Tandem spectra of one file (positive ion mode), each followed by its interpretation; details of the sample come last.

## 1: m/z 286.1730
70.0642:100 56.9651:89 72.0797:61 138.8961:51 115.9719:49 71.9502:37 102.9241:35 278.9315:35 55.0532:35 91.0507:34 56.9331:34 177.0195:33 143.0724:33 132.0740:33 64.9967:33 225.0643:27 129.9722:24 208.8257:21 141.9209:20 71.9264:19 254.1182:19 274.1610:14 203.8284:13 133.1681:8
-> Fragments with one fitting formula: 72.0797 C4H10N+, 70.0642 C4H8N+, 55.0532 C4H7+. Possible markers: 70.0642 (proline immonium). No confident formula. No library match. RT = 4.7 min

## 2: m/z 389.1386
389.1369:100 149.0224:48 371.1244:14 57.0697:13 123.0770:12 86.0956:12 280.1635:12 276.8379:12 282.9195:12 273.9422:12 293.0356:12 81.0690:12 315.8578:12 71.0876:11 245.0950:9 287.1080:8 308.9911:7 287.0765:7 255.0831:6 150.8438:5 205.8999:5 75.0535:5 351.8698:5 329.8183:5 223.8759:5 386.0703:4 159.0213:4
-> Fragments with one fitting formula: 86.0956 C5H12N+, 81.0690 C6H9+, 57.0697 C4H9+. Possible markers: 86.0956 (leucine or isoleucine immonium). No confident formula. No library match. RT = 7.0 min

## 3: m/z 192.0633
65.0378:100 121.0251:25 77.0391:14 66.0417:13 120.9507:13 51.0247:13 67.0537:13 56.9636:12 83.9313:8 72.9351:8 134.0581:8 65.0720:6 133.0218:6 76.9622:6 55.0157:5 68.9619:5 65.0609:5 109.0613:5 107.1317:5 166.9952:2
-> Tentative composition C10H10NO3+. This scan alone may not settle the call. RT = 7.6 min

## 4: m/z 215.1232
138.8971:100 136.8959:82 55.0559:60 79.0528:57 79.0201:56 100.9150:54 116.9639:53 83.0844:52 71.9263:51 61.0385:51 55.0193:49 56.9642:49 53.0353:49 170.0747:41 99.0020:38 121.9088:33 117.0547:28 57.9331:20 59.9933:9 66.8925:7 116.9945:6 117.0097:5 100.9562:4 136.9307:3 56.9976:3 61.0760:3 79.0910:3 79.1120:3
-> No confident formula. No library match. RT = 9.0 min

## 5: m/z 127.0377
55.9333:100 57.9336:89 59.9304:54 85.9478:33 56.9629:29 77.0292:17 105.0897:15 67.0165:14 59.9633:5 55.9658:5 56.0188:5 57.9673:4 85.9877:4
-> Reads as inorganic or metal-containing ion. RT = 9.4 min

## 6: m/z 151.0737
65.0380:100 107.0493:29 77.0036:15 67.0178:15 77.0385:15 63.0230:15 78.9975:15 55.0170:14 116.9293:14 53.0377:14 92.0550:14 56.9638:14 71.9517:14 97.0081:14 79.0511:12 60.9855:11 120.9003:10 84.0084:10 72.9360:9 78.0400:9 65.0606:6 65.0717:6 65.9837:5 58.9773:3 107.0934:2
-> Likely formula C9H10O2 ([M+H]+, ion C9H11O2+). RT = 9.7 min.
Structure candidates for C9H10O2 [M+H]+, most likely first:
  0.11 4-ethoxybenzaldehyde, CCOc1ccc(C=O)cc1
  0.07 4-Methoxy-3-methylbenzaldehyde, COc1ccc(C=O)cc1C
  0.82 something else

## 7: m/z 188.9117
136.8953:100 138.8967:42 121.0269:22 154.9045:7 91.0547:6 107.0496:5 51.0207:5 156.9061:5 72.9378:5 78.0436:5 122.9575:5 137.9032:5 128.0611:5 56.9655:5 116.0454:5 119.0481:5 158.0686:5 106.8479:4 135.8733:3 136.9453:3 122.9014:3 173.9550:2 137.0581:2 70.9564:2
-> Reads as inorganic or metal-containing ion. RT = 10.3 min

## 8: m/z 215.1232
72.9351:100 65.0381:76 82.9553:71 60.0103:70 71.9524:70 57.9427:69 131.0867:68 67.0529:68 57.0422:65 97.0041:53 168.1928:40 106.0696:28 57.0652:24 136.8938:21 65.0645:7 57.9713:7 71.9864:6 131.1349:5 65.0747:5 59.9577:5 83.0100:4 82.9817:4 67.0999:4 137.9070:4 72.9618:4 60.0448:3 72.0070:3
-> No confident formula. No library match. RT = 10.9 min

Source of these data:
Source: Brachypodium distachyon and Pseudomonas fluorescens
Acquired on: 6520 Quadrupole Time-of-Flight LC/MS
Study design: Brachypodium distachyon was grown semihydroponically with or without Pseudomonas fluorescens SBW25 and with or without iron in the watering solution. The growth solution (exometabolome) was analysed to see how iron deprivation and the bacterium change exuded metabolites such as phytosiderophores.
Strain: Bd21 and SBW25
Material: plant growth solution
Title: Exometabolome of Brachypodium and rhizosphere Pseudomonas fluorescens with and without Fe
